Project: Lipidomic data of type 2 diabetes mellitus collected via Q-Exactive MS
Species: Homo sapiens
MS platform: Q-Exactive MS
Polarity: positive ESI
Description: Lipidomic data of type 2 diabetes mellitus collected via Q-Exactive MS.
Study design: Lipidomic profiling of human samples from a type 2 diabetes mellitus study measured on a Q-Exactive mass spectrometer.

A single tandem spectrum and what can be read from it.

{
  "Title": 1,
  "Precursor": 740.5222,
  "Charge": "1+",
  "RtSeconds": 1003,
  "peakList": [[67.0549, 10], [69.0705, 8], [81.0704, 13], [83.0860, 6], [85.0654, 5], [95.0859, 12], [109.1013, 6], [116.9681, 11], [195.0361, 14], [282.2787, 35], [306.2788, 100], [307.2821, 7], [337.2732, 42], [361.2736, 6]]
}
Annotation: The ion is C41H75NO8P+.
